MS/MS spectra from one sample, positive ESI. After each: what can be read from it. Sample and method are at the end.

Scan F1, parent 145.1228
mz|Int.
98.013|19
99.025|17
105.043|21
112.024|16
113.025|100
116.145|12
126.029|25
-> Likely formula C8H16O2 ([M+H]+, ion C8H17O2+). Some main peaks are unassigned, so the spectrum may be mixed. It comes off at 23.9 min.

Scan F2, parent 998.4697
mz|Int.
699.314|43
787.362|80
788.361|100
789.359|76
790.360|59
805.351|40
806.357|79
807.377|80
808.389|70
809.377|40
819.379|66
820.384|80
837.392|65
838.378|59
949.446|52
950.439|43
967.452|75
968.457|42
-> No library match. Formula: undetermined. Neutral losses: CH2O to 968.457. It comes off at 23.7 min.

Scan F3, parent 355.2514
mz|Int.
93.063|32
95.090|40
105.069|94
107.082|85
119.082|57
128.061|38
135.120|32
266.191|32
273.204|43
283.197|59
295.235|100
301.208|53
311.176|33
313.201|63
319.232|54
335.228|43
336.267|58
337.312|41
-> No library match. Formula: undetermined. Neutral losses: 2 H2O to 319.232, C3H6 to 313.201. It comes off at 23.8 min.

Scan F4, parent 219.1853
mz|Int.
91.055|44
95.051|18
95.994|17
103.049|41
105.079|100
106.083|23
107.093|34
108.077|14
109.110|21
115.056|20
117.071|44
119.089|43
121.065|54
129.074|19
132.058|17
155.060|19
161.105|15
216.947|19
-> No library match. Formula: undetermined. It comes off at 24.1 min.

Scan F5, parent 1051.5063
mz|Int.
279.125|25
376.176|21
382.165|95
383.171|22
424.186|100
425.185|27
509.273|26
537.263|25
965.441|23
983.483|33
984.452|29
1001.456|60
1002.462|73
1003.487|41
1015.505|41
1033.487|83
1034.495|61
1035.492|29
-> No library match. Formula: undetermined. Neutral losses: H2O to 1033.487. It comes off at 24.2 min.

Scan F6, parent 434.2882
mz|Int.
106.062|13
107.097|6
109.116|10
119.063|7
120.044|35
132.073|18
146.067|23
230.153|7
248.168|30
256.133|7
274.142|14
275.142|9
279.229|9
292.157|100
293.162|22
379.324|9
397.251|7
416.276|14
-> Ion formula probably C25H40NO5+. A better scan would help confirm this. Confidence 0.79. It comes off at 24.7 min.
Annotated peaks: 416.276: C25H38NO4+ (loss of H2O) | 292.157: C16H22NO4+ (loss of C9H18O) | 274.142: C16H20NO3+ (loss of C9H20O2) | 230.153: C15H20NO+ | 120.044: C7H6NO+

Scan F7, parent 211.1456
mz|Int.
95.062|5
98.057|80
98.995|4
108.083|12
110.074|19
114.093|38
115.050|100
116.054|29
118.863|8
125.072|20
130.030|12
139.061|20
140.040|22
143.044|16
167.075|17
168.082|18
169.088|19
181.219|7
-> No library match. Formula: undetermined. Low-mass fragments fit 114.093 C6H12NO+, 108.083 C7H10N+, 95.062 C5H7N2+. It comes off at 25.2 min.

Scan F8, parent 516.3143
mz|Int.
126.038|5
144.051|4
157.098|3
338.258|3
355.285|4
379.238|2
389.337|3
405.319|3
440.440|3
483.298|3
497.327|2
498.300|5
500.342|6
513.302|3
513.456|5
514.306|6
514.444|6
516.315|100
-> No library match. Formula: undetermined. Neutral losses: H2O to 498.300. It comes off at 23.4 min.

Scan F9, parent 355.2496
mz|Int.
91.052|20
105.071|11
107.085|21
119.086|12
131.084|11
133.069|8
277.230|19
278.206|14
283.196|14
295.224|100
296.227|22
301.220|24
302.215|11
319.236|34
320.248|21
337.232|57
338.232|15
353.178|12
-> Ion formula probably C20H35O5+. Confidence 0.67. It comes off at 24.6 min.
Annotated peaks: 301.220: C20H29O2+ (loss of 3 H2O) | 295.224: C18H31O3+ (loss of C2H4O2) | 131.084: C10H11+ | 119.086: C9H11+ | 107.085: C8H11+ | 105.071: C8H9+ | 91.052: C7H7+

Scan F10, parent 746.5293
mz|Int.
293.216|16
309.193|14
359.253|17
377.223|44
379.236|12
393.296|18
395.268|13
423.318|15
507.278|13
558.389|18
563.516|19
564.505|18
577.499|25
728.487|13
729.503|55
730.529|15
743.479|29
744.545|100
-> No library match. Formula: undetermined. Neutral losses: NH3 to 729.503. It comes off at 24.9 min.

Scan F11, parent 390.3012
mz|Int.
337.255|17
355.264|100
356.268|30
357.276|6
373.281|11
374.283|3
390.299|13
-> Ion formula probably C24H40NO3+. Confidence 0.79. It comes off at 24.7 min.
Annotated peaks: 390.299: C24H40NO3+ (precursor) | 355.264: C24H35O2+ (loss of H2O + NH3) | 337.255: C24H33O+ (loss of 2 H2O + NH3)

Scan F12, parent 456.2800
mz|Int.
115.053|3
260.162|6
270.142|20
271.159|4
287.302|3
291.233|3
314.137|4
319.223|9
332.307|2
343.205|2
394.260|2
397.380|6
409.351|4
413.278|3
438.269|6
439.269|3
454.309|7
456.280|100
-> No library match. Formula: undetermined. Neutral losses: H2O to 438.269. It comes off at 24.6 min.

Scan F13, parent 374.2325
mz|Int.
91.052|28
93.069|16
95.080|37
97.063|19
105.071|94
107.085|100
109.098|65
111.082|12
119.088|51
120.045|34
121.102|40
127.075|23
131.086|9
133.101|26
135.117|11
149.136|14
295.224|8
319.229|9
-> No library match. Formula: undetermined. Low-mass fragments fit 121.102 C9H13+. It comes off at 24.0 min.

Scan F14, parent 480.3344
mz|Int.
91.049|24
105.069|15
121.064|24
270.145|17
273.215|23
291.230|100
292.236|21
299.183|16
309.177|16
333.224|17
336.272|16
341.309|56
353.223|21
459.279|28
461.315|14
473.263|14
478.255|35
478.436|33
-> Ion formula probably C27H46NO6+. The call may need more than this one scan. Confidence 0.53. It comes off at 24.8 min.
Annotated peaks: 299.183: C16H27O5+ (loss of C11H19NO) | 291.230: C19H31O2+ (loss of C8H15NO4) | 121.064: C8H9O+ | 105.069: C8H9+

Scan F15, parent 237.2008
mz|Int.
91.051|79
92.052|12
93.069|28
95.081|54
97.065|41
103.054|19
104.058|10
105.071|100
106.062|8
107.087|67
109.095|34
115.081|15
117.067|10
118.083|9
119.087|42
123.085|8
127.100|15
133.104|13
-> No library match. Formula: undetermined. Low-mass fragments fit 107.087 C8H11+. It comes off at 24.0 min.

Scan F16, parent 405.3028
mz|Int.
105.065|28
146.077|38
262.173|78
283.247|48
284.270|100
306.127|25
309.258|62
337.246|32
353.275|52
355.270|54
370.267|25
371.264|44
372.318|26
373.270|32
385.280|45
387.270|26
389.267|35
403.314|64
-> Ion formula probably C25H41O4+. A better scan would help confirm this. It comes off at 23.6 min.

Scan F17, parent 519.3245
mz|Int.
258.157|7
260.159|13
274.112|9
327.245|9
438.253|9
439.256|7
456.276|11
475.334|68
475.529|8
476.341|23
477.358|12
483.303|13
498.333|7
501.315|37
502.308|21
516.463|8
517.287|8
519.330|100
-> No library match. Formula: undetermined. Neutral losses: H2O to 501.315, 2 H2O to 483.303, CO2 to 475.334. It comes off at 24.3 min.

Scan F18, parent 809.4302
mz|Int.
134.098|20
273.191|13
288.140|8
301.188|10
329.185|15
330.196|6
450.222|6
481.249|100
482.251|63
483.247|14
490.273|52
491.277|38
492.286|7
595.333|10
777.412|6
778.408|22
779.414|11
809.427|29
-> Ion formula probably C45H57N6O8+. Confidence 0.59. It comes off at 23.7 min.
Annotated peaks: 809.427: C45H57N6O8+ (precursor) | 779.414: C44H55N6O7+ (loss of CH2O) | 301.188: C13H25N4O4+ | 273.191: C12H25N4O3+ | 134.098: C9H12N+
Chance of each structure for C45H56N6O8 [M+H]+: 0.38 Tasikamide G, CCC(C)C1NC(=O)C(NC(=O)C(C)C)C(c2ccccc2)OC(=O)CC(C)NC(=O)C(Cc2c[nH]c3c(OC)cccc23)NC(=O)C(Cc2ccccc2)N(C)C1=O | 0.62 other

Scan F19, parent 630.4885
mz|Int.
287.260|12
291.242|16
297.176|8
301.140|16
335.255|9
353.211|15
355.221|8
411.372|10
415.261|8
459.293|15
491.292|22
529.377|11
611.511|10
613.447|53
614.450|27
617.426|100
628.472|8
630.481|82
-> Ion formula probably C31H68NO11+. A better scan would help confirm this. It comes off at 25.1 min.

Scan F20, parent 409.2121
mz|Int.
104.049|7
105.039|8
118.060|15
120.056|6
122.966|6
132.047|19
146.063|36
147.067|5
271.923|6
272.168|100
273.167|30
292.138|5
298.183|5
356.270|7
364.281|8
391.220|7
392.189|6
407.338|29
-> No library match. Ranked ion formulas (unconfirmed): C16H33N4O6S+ (67% of fragment height). It comes off at 24.1 min.

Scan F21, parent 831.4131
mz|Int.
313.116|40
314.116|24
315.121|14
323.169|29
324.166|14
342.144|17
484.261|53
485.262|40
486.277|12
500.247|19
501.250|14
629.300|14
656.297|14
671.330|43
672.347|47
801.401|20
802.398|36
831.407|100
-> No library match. Formula: undetermined. Neutral losses: CH2O to 801.401. It comes off at 23.7 min.

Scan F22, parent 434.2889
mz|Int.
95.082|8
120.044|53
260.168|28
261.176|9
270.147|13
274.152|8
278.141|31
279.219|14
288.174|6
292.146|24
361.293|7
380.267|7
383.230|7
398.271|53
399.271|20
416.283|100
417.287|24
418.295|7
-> Ion formula probably C25H40NO5+. A better scan would help confirm this. Confidence 0.73. It comes off at 23.9 min.
Annotated peaks: 416.283: C25H38NO4+ (loss of H2O) | 398.271: C25H36NO3+ (loss of 2 H2O) | 278.141: C15H20NO4+ (loss of C10H20O) | 120.044: C7H6NO+
Chance of each structure for C25H39NO5 [M+H]+: 0.12 aspochalasin K, COC1C(O)CCC(C)=CC2C=C(C)C(C)C3C(CC(C)C)NC(=O)C23C(=O)CC1O | 0.06 19-hydroxyl-19,20-dihydrophomacin C, CC1=CC2C=C(C)C(C)C3C(CC(C)C)NC(=O)C23C(=O)CC(O)C(O)CC(CO)C1 | 0.82 other

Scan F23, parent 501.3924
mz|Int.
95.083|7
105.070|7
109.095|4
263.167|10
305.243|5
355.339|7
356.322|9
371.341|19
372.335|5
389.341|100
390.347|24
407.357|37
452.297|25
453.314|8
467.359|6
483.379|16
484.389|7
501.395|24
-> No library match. Ranked ion formulas (unconfirmed): C27H53N2O6+ (73% of fragment height). Neutral losses: H2O to 483.379. It comes off at 23.5 min.

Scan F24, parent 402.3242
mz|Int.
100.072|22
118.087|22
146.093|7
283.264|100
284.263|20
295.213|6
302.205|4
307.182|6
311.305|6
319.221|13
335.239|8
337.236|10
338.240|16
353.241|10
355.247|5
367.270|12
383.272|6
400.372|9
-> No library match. Ranked ion formulas (unconfirmed): C22H44NO5+ (34% of fragment height). Low-mass fragments fit 118.087 C5H12NO2+. It comes off at 23.6 min.

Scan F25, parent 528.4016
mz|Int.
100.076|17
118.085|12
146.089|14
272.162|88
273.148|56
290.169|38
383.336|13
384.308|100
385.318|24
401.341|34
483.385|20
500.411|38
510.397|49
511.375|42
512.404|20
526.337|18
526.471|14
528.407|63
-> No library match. Ranked ion formulas (unconfirmed): C28H54N3O6+ (86% of fragment height); C33H54NO4+ (78% of fragment height). Neutral losses: NH3 to 511.375. Low-mass fragments fit 118.085 C5H12NO2+. It comes off at 24.8 min.

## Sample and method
Source: Micromonospora aurantiaca
Instrument: micrOTOF-Q II
Study design: Marine bacterial isolates were grown in A1 liquid medium and extracted with ethyl acetate for molecular networking. The runs cover different isolates plus a medium control.
Preparation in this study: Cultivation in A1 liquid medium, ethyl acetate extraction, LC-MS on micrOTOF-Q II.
Sample metadata: material: culture extract; medium: A1 liquid medium; extract: ethyl acetate
Study: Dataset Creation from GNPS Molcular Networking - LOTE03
